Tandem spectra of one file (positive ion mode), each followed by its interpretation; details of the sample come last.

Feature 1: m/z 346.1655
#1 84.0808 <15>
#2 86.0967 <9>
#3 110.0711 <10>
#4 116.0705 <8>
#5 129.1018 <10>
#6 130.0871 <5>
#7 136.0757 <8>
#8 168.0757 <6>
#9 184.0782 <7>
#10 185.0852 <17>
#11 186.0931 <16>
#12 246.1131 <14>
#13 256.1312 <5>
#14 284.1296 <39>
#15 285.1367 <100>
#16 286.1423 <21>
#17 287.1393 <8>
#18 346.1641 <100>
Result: By mass alone: 130.0871 C6H12NO2+, 116.0705 C5H10NO2+, 110.0711 C5H8N3+, 86.0967 C5H12N+, 84.0808 C5H10N+. Observed at 204 s.

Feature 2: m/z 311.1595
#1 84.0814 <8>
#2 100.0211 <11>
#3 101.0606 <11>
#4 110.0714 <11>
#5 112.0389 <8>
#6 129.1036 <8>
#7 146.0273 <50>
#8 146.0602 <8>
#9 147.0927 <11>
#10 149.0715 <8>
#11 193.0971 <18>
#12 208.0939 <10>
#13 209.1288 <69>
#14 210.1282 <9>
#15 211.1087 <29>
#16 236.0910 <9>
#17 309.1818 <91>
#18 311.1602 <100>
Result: By mass alone: 112.0389 C5H6NO2+, 110.0714 C5H8N3+, 101.0606 C5H9O2+, 84.0814 C5H10N+. Observed at 223 s.

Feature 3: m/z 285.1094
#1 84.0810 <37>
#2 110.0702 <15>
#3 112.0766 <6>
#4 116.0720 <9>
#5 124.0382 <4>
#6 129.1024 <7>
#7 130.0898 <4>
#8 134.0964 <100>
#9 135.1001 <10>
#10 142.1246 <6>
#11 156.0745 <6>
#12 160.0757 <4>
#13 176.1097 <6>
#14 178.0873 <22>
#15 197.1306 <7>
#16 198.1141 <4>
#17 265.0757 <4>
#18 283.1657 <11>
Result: Ranked ion formulas (unconfirmed): C12H17N2O6+, score 0.12. By mass alone: 134.0964 C9H12N+, 112.0766 C6H10NO+, 84.0810 C5H10N+. Commonly read as 84.0810 (lysine or pipecolate immonium), though other structures fit. Observed at 214 s.

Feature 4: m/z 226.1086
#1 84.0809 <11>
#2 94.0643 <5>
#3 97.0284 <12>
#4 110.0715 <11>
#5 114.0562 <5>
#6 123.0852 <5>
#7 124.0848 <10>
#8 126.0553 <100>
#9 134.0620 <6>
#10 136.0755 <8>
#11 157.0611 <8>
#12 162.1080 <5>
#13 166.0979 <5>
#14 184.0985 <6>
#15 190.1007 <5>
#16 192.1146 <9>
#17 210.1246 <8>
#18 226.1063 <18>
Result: Likely formula C11H15NO4 ([M+H]+, ion C11H16NO4+). This scan alone may not settle the call. Estimated probability 0.89. Observed at 190 s.
Structure candidates for C11H15NO4 [M+H]+, most likely first: 5-(3-hydroxy-2-methyl-4-oxo-1-pyridinyl)pentanoic acid, Cc1c(O)c(=O)ccn1CCCCC(=O)O, p=0.20 | something else, p=0.80
Annotated peaks: 226.1063 C11H16NO4+ precursor | 136.0755 C8H10NO+ | 126.0553 C6H8NO2+ | 114.0562 C5H8NO2+ | 97.0284 C5H5O2+ | 84.0809 C5H10N+

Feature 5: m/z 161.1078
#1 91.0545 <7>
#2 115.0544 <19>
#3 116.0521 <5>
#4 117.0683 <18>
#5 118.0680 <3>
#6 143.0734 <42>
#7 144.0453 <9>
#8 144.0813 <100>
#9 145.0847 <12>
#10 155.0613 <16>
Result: Likely Tryptamine, NCCc1c[nH]c2ccccc12 (C10H12N2, [M+H]+). Class: Indoles and derivatives. Estimated probability 0.83. Observed at 200 s.
Structure candidates for C10H12N2 [M+H]+, most likely first: Tryptamine, NCCc1c[nH]c2ccccc12, p=0.83 | something else, p=0.17
Annotated peaks: 144.0813 C10H10N+ | 143.0734 C10H9N+• | 115.0544 C9H7+ | 91.0545 C7H7+

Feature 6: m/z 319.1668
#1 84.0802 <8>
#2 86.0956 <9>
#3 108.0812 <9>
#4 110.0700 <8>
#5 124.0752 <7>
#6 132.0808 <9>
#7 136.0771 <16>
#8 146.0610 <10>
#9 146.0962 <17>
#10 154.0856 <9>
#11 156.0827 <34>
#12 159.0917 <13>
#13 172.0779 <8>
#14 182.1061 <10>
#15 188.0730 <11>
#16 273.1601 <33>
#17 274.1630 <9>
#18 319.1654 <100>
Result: Best ion formula, uncertain: C17H23N2O4+. This scan alone may not settle the call. Observed at 244 s.

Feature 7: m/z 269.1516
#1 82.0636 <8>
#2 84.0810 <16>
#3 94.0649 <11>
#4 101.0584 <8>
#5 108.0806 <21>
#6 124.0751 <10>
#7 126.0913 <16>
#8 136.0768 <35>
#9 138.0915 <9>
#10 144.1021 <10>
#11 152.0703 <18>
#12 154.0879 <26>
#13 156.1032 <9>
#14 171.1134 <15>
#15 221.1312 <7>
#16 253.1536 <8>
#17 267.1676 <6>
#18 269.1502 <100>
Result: Best ion formula, uncertain: C13H21N2O4+. This scan alone may not settle the call. Estimated probability 0.63. Observed at 210 s.
Annotated peaks: 269.1502 C13H21N2O4+ precursor | 171.1134 C8H15N2O2+ | 156.1032 C8H14NO2+ | 152.0703 C8H10NO2+ | 144.1021 C7H14NO2+ | 138.0915 C8H12NO+ | 136.0768 C8H10NO+ | 126.0913 C7H12NO+ | 124.0751 C7H10NO+ | 108.0806 C7H10N+ | 94.0649 C6H8N+ | 84.0810 C5H10N+

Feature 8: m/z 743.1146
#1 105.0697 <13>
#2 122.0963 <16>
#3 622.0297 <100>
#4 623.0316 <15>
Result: By mass alone: 122.0963 C8H12N+, 105.0697 C8H9+. Observed at 100 s.

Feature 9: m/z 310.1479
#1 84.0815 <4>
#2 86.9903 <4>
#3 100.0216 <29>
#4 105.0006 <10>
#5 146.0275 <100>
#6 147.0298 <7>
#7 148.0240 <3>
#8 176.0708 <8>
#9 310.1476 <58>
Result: Likely formula C16H23NO3S ([M+H]+, ion C16H24NO3S+). This scan alone may not settle the call. Estimated probability 0.70. Observed at 218 s.
Structure candidates for C16H23NO3S [M+H]+, most likely first: CCC(C)(C)c1ccc(OCC2NC(C(=O)O)CS2)cc1, p=0.21 | Cc1ccc(C(C)(C)C)c(OCC2NC(C(=O)O)CS2)c1, p=0.04 | something else, p=0.75
Annotated peaks: 310.1476 C16H24NO3S+ precursor | 176.0708 C10H10NO2+ | 146.0275 C5H8NO2S+ | 105.0006 C3H5O2S+ | 100.0216 C4H6NS+ | 84.0815 C5H10N+

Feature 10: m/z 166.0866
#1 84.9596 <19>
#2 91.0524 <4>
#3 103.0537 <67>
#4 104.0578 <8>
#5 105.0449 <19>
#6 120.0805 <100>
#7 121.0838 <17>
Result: Likely Phenylalanine, NC(Cc1ccccc1)C(=O)O (C9H11NO2, [M+H]+). This scan alone may not settle the call. Estimated probability 0.89. Observed at 101 s.
Structure candidates for C9H11NO2 [M+H]+, most likely first: Phenylalanine, NC(Cc1ccccc1)C(=O)O, p=0.89 | something else, p=0.11
Annotated peaks: 120.0805 C8H10N+ phenylalanine immonium | 103.0537 C8H7+

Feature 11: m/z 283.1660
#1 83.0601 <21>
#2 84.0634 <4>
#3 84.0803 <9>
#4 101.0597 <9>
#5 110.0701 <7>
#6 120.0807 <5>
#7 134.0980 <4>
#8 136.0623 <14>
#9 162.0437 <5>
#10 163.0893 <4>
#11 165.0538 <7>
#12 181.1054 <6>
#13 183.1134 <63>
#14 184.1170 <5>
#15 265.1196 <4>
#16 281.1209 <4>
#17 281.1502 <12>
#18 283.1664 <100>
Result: Best ion formula, uncertain: C14H23N2O4+. The call may need more than this one scan. Estimated probability 0.69. Observed at 205 s.
Annotated peaks: 283.1664 C14H23N2O4+ precursor | 183.1134 C9H15N2O2+ | 120.0807 C8H10N+ | 101.0597 C5H9O2+ | 84.0803 C5H10N+ | 83.0601 C4H7N2+

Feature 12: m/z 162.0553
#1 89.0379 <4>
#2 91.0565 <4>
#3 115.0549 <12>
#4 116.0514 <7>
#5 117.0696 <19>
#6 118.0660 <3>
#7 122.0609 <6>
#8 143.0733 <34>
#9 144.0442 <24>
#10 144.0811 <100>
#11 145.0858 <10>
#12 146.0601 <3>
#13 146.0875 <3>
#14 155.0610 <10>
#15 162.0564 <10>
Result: Likely formula C9H7NO2 ([M+H]+, ion C9H8NO2+). Much of the strong signal is not assigned to this ion. Observed at 202 s.

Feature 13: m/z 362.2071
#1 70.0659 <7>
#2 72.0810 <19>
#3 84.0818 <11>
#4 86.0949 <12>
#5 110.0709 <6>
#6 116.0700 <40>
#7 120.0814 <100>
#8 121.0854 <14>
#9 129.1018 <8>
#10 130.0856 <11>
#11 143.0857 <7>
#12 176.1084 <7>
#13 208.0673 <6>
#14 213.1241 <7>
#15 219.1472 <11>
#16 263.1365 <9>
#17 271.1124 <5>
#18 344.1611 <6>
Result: Likely formula C19H27N3O4 ([M+H]+, ion C19H28N3O4+). This scan alone may not settle the call. Estimated probability 0.77. Observed at 232 s.
Structure candidates for C19H27N3O4 [M+H]+, most likely first: Val-Phe-Pro, CC(C)C(N)C(=O)NC(Cc1ccccc1)C(=O)N1CCCC1C(=O)O, p=0.15 | Phe-Val-Pro, CC(C)C(NC(=O)C(N)Cc1ccccc1)C(=O)N1CCCC1C(=O)O, p=0.09 | CCCC(N)C(=O)NC(Cc1ccccc1)C(=O)N1CCCC1C(=O)O (in silico), p=0.04 | something else, p=0.72
Annotated peaks: 213.1241 C10H17N2O3+ | 176.1084 C11H14NO+ | 143.0857 C11H11+ | 129.1018 C6H13N2O+ | 120.0814 C8H10N+ | 116.0700 C5H10NO2+ | 110.0709 C5H8N3+ | 84.0818 C5H10N+ | 72.0810 C4H10N+ | 70.0659 C4H8N+

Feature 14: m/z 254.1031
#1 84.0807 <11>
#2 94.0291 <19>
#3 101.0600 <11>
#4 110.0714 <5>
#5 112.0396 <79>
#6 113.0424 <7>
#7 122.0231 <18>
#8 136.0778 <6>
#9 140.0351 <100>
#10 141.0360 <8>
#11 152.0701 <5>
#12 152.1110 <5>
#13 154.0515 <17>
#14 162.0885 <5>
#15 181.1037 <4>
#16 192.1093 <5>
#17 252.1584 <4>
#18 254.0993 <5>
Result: Likely formula C12H15NO5 ([M+H]+, ion C12H16NO5+). Estimated probability 0.88. Observed at 205 s.
Annotated peaks: 152.0701 C8H10NO2+ | 140.0351 C6H6NO3+ | 122.0231 C6H4NO2+ | 112.0396 C5H6NO2+ | 101.0600 C5H9O2+ | 94.0291 C5H4NO+ | 84.0807 C5H10N+

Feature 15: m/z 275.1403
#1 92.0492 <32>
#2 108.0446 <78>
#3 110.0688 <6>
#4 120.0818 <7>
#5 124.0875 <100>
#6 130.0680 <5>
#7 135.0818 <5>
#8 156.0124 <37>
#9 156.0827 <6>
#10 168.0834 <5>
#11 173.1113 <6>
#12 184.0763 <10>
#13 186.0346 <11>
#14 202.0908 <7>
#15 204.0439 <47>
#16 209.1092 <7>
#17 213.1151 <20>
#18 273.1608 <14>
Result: By mass alone: 120.0818 C8H10N+, 108.0446 C6H6NO+, 92.0492 C6H6N+. Observed at 232 s.

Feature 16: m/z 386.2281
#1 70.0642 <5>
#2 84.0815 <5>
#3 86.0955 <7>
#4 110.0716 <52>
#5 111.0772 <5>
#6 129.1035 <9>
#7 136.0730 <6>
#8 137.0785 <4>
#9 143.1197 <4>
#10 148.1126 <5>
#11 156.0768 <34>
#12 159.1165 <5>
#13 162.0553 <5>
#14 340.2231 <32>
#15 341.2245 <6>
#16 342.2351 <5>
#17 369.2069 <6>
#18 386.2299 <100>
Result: Ranked ion formulas (unconfirmed): C18H32N3O6+, score 0.13. Precursor loses CH2O2 to 340.2231. By mass alone: 159.1165 C12H15+, 156.0768 C6H10N3O2+, 148.1126 C10H14N+, 110.0716 C5H8N3+, 84.0815 C5H10N+. Commonly read as 110.0716 (histidine immonium), though other structures fit. Observed at 213 s.

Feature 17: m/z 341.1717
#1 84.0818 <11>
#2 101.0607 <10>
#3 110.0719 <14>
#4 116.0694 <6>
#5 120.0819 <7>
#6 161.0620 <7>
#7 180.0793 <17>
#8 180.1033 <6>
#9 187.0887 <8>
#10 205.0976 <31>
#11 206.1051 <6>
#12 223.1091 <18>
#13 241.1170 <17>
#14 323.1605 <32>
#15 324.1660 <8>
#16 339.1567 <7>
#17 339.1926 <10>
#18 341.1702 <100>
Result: Best ion formula, uncertain: C16H25N2O6+. Estimated probability 0.52. Observed at 217 s.
Annotated peaks: 341.1702 C16H25N2O6+ precursor | 323.1605 C16H23N2O5+ | 223.1091 C11H15N2O3+ | 206.1051 C11H14N2O2+• | 205.0976 C11H13N2O2+ | 180.1033 C10H14NO2+ | 180.0793 C10H12O3+• | 120.0819 C8H10N+ | 101.0607 C5H9O2+ | 84.0818 C5H10N+

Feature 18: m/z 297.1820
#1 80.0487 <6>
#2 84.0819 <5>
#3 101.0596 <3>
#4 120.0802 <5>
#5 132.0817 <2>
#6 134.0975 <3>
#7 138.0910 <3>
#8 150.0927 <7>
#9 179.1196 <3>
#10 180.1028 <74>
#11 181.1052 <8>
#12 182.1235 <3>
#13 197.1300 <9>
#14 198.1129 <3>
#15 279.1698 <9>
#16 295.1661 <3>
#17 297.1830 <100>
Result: Likely formula C15H24N2O4 ([M+H]+, ion C15H25N2O4+). This scan alone may not settle the call. Estimated probability 0.77. Observed at 225 s.
Annotated peaks: 297.1830 C15H25N2O4+ precursor | 279.1698 C15H23N2O3+ | 180.1028 C10H14NO2+ | 150.0927 C9H12NO+ | 134.0975 C9H12N+ | 120.0802 C8H10N+ | 101.0596 C5H9O2+ | 84.0819 C5H10N+ | 80.0487 C5H6N+

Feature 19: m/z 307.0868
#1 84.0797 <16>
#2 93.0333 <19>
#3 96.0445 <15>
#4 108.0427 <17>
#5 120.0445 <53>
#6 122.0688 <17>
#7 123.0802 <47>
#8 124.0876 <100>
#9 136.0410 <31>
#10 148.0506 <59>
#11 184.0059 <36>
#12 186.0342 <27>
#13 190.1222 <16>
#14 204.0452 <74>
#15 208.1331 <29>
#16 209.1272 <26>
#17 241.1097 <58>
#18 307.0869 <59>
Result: [M+H]+ of C13H14N4O3S; best candidate, uncertain: Cc1cc(C)nc(NS(=O)(=O)c2ccc(NC=O)cc2)n1. Class: Benzene and substituted derivatives. Estimated probability 0.70. Observed at 231 s.
Structure candidates for C13H14N4O3S [M+H]+, most likely first: Cc1cc(C)nc(NS(=O)(=O)c2ccc(NC=O)cc2)n1, p=0.70 | something else, p=0.30
Annotated peaks: 307.0869 C13H15N4O3S+ precursor | 241.1097 C13H13N4O+ | 204.0452 C6H10N3O3S+ | 190.1222 C10H14N4+• | 186.0342 C6H8N3O2S+ | 184.0059 C7H6NO3S+ | 148.0506 C7H6N3O+ | 124.0876 C6H10N3+ | 123.0802 C8H11O+ | 120.0445 C7H6NO+ | 108.0427 C4H4N4+• | 96.0445 C5H6NO+ | 93.0333 C6H5O+

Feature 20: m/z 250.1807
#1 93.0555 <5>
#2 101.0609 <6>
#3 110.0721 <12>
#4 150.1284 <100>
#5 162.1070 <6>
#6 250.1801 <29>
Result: Composition C15H24NO2+; not identified further. This scan alone may not settle the call. Estimated probability 0.94. Observed at 248 s.
Annotated peaks: 250.1801 C15H24NO2+ precursor | 150.1284 C10H16N+ | 101.0609 C5H9O2+

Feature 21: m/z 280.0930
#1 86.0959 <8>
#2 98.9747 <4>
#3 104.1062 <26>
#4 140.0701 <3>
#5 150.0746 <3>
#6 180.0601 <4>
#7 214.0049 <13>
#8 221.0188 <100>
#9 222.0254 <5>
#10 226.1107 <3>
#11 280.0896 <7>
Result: Likely Glycero-3-phosphocholine, C[N+](C)(C)CCOP(=O)([O-])OCC(O)CO (C8H20NO6P, [M+Na]+). Estimated probability 0.70. Observed at 18 s.
Structure candidates for C8H20NO6P [M+Na]+, most likely first: Glycero-3-phosphocholine, C[N+](C)(C)CCOP(=O)([O-])OCC(O)CO, p=0.70 | beta-glycerylphosphocholine, C[N+](C)(C)CCOP(=O)([O-])OC(CO)CO, p=0.07 | something else, p=0.23
Annotated peaks: 280.0896 C8H20NNaO6P+ precursor | 221.0188 C5H11NaO6P+ | 86.0959 C5H12N+

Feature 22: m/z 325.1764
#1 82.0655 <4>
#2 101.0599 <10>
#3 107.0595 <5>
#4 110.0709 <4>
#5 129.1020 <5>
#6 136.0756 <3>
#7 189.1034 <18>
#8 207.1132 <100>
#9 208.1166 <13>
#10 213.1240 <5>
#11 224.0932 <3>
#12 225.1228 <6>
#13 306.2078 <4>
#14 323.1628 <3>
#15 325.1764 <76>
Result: Likely formula C16H24N2O5 ([M+H]+, ion C16H25N2O5+). This scan alone may not settle the call. Estimated probability 0.74. Observed at 214 s.
Annotated peaks: 325.1764 C16H25N2O5+ precursor | 213.1240 C10H17N2O3+ | 207.1132 C11H15N2O2+ | 189.1034 C11H13N2O+ | 129.1020 C6H13N2O+ | 101.0599 C5H9O2+

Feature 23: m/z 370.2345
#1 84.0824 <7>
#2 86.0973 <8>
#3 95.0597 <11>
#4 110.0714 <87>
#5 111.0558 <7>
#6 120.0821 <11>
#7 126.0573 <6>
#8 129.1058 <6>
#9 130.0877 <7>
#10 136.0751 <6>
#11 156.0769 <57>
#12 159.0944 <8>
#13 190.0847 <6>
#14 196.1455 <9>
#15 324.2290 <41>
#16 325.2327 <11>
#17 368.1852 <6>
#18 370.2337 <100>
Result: Best ion formula, uncertain: C18H32N3O5+. Estimated probability 0.84. Observed at 231 s.
Annotated peaks: 370.2337 C18H32N3O5+ precursor | 324.2290 C17H30N3O3+ | 196.1455 C10H18N3O+ | 156.0769 C6H10N3O2+ | 136.0751 C8H10NO+ | 111.0558 C5H7N2O+ | 110.0714 C5H8N3+ | 95.0597 C5H7N2+ | 86.0973 C5H12N+

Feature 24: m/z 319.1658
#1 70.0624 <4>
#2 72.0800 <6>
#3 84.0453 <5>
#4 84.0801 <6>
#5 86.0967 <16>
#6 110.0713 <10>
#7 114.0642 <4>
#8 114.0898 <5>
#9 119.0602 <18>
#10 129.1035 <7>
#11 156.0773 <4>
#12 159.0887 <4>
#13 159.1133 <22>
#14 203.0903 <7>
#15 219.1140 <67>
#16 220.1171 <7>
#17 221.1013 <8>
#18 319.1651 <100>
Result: Likely formula C17H22N2O4 ([M+H]+, ion C17H23N2O4+). Estimated probability 0.77. Observed at 220 s.
Annotated peaks: 319.1651 C17H23N2O4+ precursor | 219.1140 C12H15N2O2+ | 159.1133 C7H15N2O2+ | 129.1035 C6H13N2O+ | 119.0602 C7H7N2+ | 86.0967 C5H12N+ | 84.0801 C5H10N+ | 84.0453 C4H6NO+

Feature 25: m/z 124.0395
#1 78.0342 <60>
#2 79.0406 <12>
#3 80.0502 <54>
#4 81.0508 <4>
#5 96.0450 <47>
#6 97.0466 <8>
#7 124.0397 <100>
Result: Likely nicotinic acid, O=C(O)c1cccnc1 (C6H5NO2, [M+H]+). Estimated probability 0.89. Observed at 23 s.
Structure candidates for C6H5NO2 [M+H]+, most likely first: nicotinic acid, O=C(O)c1cccnc1, p=0.89 | something else, p=0.11
Annotated peaks: 124.0397 C6H6NO2+ precursor | 96.0450 C5H6NO+ | 80.0502 C5H6N+ | 78.0342 C5H4N+

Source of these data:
Organism or sample type: Rattus norvegicus
Acquired on: impact
Method: C18 reversed-phase UHPLC, positive mode, Bruker maXis Impact
Material: cecal content
